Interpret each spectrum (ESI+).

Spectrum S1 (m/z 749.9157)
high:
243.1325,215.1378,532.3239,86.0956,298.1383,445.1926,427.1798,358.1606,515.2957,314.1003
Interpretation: Low-mass fragments fit 86.0956 C5H12N+. Often a marker: 86.0956 (leucine or isoleucine immonium); isomers are possible. Observed at 3.9 min.

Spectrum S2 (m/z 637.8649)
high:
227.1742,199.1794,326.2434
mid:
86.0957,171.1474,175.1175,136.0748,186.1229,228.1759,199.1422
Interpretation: Low-mass fragments fit 86.0957 C5H12N+. Often a marker: 86.0957 (leucine or isoleucine immonium); isomers are possible. Observed at 3.9 min.

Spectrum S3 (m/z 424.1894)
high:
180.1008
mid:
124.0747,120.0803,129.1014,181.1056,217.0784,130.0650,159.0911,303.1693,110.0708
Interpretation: Formula candidates: C20H30N3O5S+ 0.09. Low-mass fragments fit 130.0650 C9H8N+, 120.0803 C8H10N+. Often a marker: 120.0803 (phenylalanine immonium); isomers are possible. Observed at 3.6 min.

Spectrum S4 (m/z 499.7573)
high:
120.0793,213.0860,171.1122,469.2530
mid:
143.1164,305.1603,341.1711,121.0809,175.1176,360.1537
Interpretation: Low-mass fragments fit 120.0793 C8H10N+. Often a marker: 120.0793 (phenylalanine immonium); isomers are possible. Observed at 4.0 min.

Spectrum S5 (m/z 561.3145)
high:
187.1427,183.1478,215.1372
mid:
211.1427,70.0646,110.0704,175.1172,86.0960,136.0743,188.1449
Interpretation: Low-mass fragments fit 86.0960 C5H12N+, 70.0646 C4H8N+. Often a marker: 86.0960 (leucine or isoleucine immonium), 70.0646 (proline immonium); isomers are possible. Observed at 4.0 min.

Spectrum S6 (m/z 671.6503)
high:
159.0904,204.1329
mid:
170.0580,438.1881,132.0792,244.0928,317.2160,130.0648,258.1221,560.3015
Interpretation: Low-mass fragments fit 159.0904 C10H11N2+, 132.0792 C9H10N+, 130.0648 C9H8N+. Often a marker: 159.0904 (tryptophan immonium), 130.0648 (indole methylene); isomers are possible. Observed at 3.8 min.

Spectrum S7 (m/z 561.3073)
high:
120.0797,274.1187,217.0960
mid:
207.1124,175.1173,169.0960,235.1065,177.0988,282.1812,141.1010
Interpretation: Low-mass fragments fit 120.0797 C8H10N+. Often a marker: 120.0797 (phenylalanine immonium); isomers are possible. Observed at 3.7 min.

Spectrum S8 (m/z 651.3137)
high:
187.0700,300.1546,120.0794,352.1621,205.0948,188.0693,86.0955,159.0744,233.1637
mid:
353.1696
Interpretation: Low-mass fragments fit 120.0794 C8H10N+, 86.0955 C5H12N+. Often a marker: 120.0794 (phenylalanine immonium), 86.0955 (leucine or isoleucine immonium); isomers are possible. Observed at 4.0 min.

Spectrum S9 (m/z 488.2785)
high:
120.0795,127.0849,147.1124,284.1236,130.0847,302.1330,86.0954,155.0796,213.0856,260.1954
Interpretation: Low-mass fragments fit 120.0795 C8H10N+, 86.0954 C5H12N+. Often a marker: 120.0795 (phenylalanine immonium), 86.0954 (leucine or isoleucine immonium); isomers are possible. Observed at 3.5 min.

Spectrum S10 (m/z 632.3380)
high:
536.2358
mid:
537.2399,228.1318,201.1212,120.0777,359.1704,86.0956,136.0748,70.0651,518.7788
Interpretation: Low-mass fragments fit 86.0956 C5H12N+, 70.0651 C4H8N+. Often a marker: 86.0956 (leucine or isoleucine immonium), 70.0651 (proline immonium); isomers are possible. Observed at 3.9 min.

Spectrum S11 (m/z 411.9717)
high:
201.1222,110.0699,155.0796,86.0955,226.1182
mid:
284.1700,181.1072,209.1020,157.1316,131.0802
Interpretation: Low-mass fragments fit 131.0802 C5H11N2O2+, 86.0955 C5H12N+. Often a marker: 86.0955 (leucine or isoleucine immonium); isomers are possible. Observed at 3.7 min.

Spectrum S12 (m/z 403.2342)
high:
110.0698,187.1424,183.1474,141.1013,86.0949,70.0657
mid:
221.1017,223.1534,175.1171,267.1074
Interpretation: Low-mass fragments fit 110.0698 C5H8N3+, 86.0949 C5H12N+, 70.0657 C4H8N+. Often a marker: 110.0698 (histidine immonium), 86.0949 (leucine or isoleucine immonium), 70.0657 (proline immonium); isomers are possible. Observed at 3.7 min.

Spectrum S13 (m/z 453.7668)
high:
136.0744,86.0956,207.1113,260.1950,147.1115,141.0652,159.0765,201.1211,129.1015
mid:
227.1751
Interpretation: Low-mass fragments fit 86.0956 C5H12N+. Often a marker: 86.0956 (leucine or isoleucine immonium); isomers are possible. Observed at 3.6 min.

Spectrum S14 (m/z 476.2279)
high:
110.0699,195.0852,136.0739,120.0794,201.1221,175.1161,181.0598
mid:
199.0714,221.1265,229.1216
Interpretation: Low-mass fragments fit 120.0794 C8H10N+. Often a marker: 120.0794 (phenylalanine immonium); isomers are possible. Observed at 3.7 min.

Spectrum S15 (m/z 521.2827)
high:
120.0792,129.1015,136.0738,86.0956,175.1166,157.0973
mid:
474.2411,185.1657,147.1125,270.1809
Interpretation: Low-mass fragments fit 86.0956 C5H12N+. Often a marker: 86.0956 (leucine or isoleucine immonium); isomers are possible. Observed at 3.5 min.

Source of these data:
Species: Mus musculus
Instrument: maXis
Study design: Fecal metabolomics of mice in a study of how CRTAM modulation affects the balance between gut microbiota and the mucosal immune system, at baseline and during enteric Salmonella infection. Fecal samples were collected from individual mice at several days around infection, alongside extraction blanks.
Treatment: Salmonella infection
Material: feces
Time: day 15
Method: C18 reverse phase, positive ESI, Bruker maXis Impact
Extract: 50% methanol
Sex: female
Health: unhealthy (Salmonella infected)
Project: SEED - Mouse Fecal Samples
